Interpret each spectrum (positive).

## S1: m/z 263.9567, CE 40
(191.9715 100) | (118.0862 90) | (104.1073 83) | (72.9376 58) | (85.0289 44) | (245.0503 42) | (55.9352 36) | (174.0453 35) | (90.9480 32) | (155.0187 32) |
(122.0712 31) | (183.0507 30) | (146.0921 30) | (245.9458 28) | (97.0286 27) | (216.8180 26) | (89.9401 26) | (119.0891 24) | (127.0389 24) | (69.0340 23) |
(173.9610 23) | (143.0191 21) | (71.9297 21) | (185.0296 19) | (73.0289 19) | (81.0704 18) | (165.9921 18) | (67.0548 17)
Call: Reads as inorganic or metal-containing ion. A better scan would help confirm this. The spectrum may be mixed. Retention time: 2.1 min.

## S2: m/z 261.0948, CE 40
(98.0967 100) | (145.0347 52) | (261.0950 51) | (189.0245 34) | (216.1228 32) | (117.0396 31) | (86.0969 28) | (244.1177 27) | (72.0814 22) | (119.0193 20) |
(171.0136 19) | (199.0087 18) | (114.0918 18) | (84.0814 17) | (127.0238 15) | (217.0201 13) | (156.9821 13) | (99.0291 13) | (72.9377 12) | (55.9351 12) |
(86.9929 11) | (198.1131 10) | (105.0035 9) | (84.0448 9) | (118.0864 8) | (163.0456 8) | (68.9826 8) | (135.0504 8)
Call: Small ions: 118.0864 C5H12NO2+, 114.0918 C6H12NO+, 98.0967 C6H12N+, 86.0969 C5H12N+, 84.0814 C5H10N+, 84.0448 C4H6NO+, 72.0814 C4H10N+. Commonly read as 86.0969 (leucine or isoleucine immonium), 84.0814 (lysine or pipecolate immonium), though other structures fit. The spectrum may be mixed. Retention time: 2.2 min.

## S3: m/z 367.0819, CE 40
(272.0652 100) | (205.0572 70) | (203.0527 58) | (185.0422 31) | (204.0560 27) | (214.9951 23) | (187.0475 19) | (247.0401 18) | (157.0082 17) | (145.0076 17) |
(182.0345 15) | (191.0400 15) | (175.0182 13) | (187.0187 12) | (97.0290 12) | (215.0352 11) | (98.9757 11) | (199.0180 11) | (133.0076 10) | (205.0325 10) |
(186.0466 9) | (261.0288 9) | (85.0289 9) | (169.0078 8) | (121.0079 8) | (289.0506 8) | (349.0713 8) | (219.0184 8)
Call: Small ions: 97.0290 C5H5O2+, 85.0289 C4H5O2+. The spectrum may be mixed. Retention time: 2.1 min.

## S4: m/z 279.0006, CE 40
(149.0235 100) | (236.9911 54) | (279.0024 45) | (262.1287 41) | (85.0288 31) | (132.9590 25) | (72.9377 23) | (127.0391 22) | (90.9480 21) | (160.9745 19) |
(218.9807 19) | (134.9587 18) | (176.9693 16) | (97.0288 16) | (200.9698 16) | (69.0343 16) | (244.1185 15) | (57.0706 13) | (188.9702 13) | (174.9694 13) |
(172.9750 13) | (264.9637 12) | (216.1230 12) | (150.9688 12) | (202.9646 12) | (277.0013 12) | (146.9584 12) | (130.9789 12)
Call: Reads as metal adduct ion. The spectrum may be mixed. Retention time: 2.1 min.

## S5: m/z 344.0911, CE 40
(344.0911 100) C13H18N3O6S+ precursor | (326.0808 25) C13H16N3O5S+ | (197.0383 14) C8H9N2O2S+ | (269.0588 14) C11H13N2O4S+ | (241.0644 12) C10H13N2O3S+ | (225.0690 10) C10H13N2O2S+ | (216.9989 10) | (153.0659 9) C7H9N2O2+ | (280.0760 8) C12H14N3O3S+ | (165.0663 6) C8H9N2O2+ |
(85.0288 4) C4H5O2+ | (182.0818 4) C9H12NO3+ | (300.9651 3) | (298.0862 3) C12H16N3O4S+ | (238.9755 3) | (136.0753 2) C8H10NO+ | (223.0539 2) C10H11N2O2S+ | (326.1219 2) | (70.0656 2) C4H8N+ | (264.0765 2) |
(327.0822 2) | (127.0393 2) C6H7O3+ | (112.0214 2) C5H6NS+ | (137.0704 2) C7H9N2O+ | (69.0340 2) C4H5O+ | (191.0820 2) C10H11N2O2+ | (97.0290 2) C5H5O2+ | (144.9582 2)
Call: Ion formula probably C13H18N3O6S+. A better scan would help confirm this. Retention time: 2.1 min.

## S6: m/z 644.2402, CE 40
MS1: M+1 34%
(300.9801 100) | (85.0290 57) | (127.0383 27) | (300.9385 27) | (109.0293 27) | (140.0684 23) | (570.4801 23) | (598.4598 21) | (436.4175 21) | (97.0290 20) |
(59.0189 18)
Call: Ion formula probably C25H42NO18+. Retention time: 2.1 min.

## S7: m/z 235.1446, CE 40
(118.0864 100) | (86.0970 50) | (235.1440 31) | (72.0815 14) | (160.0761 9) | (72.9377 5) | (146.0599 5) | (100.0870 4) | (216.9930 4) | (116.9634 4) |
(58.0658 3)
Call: Small ions: 86.0970 C5H12N+, 72.0815 C4H10N+. Commonly read as 86.0970 (leucine or isoleucine immonium), though other structures fit. The spectrum may be mixed. Retention time: 2.1 min.

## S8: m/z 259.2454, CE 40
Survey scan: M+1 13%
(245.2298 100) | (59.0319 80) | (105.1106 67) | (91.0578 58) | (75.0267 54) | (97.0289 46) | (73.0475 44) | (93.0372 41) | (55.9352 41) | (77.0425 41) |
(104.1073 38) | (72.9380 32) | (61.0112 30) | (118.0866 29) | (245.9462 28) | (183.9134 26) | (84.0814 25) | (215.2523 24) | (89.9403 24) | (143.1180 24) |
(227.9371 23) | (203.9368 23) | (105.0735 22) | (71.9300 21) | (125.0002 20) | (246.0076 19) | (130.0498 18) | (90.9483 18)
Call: No confident match or formula. Retention time: 2.1 min.

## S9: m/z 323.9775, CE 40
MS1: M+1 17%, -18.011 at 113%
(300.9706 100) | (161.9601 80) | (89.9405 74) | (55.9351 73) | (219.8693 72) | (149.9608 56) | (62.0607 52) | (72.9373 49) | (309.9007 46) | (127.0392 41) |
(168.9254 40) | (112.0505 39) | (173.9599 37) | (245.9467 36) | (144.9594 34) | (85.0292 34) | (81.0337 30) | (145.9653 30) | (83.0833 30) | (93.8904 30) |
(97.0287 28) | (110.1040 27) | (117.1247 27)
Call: Reads as inorganic or metal-containing ion. Retention time: 2.1 min.

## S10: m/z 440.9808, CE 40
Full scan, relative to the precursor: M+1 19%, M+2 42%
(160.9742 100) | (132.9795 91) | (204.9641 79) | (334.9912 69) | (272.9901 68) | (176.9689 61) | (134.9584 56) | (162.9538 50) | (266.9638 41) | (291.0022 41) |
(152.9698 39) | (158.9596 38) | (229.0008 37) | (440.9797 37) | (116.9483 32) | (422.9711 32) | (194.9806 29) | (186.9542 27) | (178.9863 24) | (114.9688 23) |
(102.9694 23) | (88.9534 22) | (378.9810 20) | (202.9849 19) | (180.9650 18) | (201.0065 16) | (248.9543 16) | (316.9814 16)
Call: Reads as inorganic or metal-containing ion. Retention time: 2.2 min.

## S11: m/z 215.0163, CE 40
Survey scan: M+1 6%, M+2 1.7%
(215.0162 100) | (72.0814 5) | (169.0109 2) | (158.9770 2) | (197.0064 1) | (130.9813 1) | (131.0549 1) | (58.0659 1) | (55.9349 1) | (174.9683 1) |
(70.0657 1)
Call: Losses from the precursor: H2O to 197.0064, CH2O2 to 169.0109. Retention time: 2.2 min.

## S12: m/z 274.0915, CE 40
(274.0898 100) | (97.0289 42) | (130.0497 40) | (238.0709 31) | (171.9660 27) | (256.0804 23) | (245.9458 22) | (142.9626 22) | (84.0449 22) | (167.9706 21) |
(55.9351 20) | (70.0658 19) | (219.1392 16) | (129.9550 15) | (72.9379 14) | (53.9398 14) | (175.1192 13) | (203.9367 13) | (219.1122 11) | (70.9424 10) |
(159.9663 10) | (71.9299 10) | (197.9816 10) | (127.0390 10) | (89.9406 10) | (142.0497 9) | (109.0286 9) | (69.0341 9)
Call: Losses from the precursor: 2 H2O to 238.0709. Small ions: 142.0497 C6H8NO3+, 130.0497 C5H8NO3+, 127.0390 C6H7O3+, 109.0286 C6H5O2+, 97.0289 C5H5O2+, 84.0449 C4H6NO+, 70.0658 C4H8N+, 69.0341 C4H5O+. Commonly read as 84.0449 (glutamate or glutamine fragment), 70.0658 (proline immonium), though other structures fit. The spectrum may be mixed. Retention time: 2.1 min.

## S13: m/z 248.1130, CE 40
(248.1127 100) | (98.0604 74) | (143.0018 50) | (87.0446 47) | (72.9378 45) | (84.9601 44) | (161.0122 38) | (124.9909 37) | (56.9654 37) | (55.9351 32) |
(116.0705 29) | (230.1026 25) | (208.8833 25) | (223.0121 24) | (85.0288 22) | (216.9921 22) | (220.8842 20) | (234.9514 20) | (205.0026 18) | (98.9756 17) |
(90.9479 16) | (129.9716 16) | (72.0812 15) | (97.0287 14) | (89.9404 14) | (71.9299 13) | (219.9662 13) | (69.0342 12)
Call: Ion formula probably C10H18NO6+. Much of the strong signal is not assigned to this ion. The spectrum may be mixed. Retention time: 2.1 min.

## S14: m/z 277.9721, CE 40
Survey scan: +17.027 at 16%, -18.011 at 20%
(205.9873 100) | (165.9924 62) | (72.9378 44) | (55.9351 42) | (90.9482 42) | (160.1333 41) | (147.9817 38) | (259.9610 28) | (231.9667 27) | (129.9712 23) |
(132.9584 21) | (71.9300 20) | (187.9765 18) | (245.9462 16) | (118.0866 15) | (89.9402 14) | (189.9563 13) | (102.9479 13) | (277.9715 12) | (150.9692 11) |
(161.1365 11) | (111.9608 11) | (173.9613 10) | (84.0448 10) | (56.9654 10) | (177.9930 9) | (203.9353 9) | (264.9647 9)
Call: Reads as inorganic or metal-containing ion. Retention time: 2.2 min.

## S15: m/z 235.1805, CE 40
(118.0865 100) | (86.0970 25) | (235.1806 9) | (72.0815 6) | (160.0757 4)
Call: Ion formula probably C14H23N2O+. A better scan would help confirm this. Much of the strong signal is not assigned to this ion. The spectrum may be mixed. Retention time: 2.1 min.

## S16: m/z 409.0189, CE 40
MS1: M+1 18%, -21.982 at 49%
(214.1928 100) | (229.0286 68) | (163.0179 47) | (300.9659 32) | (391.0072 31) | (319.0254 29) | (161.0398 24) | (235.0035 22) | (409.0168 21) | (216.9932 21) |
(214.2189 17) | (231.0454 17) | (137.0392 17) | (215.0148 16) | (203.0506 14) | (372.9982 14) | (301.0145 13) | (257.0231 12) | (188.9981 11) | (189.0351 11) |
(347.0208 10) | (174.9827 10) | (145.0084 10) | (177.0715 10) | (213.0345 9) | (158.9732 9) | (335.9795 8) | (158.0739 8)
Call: Reads as metal adduct ion. A better scan would help confirm this. Retention time: 2.1 min.

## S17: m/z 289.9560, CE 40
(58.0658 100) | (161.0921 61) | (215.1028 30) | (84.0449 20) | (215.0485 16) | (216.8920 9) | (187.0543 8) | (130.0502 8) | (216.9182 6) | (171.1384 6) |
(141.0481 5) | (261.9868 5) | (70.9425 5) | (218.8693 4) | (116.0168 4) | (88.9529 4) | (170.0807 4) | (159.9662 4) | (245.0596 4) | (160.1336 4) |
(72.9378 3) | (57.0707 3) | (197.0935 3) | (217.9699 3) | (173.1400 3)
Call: Small ions: 84.0449 C4H6NO+, 58.0658 C3H8N+. Commonly read as 84.0449 (glutamate or glutamine fragment), though other structures fit. The spectrum may be mixed. Retention time: 2.2 min.

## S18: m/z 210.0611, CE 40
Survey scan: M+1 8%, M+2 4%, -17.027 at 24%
(129.0183 100) C5H5O4+ | (147.0289 53) C5H7O5+ | (175.0239 47) C6H7O6+ | (157.0132 42) C6H5O5+ | (139.0025 40) | (149.9610 29) | (166.0479 26) | (105.9352 15) | (167.9713 13) | (55.9352 13) |
(111.0080 11) C5H3O3+ | (130.9814 9) | (193.0350 8) C6H9O7+ | (68.9978 8) C3HO2+ | (144.9582 7) | (106.0263 7) | (144.9977 6) | (90.9481 5) | (72.9376 5) | (71.9299 5) |
(123.9455 5) | (162.9693 5) | (183.9129 5) | (115.0032 4) C4H3O4+ | (193.0531 4) | (165.0538 4) | (56.9654 3) | (73.9456 3)
Call: [M+NH4]+ of C6H8O7, probably Citric acid, O=C(O)CC(O)(CC(=O)O)C(=O)O. Retention time: 2.1 min.
Chance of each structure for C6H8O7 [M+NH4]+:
  Citric acid, O=C(O)CC(O)(CC(=O)O)C(=O)O 0.87
  something else 0.13

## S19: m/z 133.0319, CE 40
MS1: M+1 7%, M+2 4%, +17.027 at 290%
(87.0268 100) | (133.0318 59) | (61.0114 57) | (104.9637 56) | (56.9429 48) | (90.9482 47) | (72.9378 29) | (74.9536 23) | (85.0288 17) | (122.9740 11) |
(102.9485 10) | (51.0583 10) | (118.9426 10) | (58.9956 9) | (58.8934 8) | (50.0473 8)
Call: Composition C5H9O2S+; not identified further. Another ion of the same compound would help confirm this. Retention time: 2.1 min.

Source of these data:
Species: Triticum aestivum
MS platform: Thermo Q Exactive HF-X Orbitrap
Extract: 80% methanol
Strain: Zhoumai 22
Method: positive polarity, C18
Material: grain
Run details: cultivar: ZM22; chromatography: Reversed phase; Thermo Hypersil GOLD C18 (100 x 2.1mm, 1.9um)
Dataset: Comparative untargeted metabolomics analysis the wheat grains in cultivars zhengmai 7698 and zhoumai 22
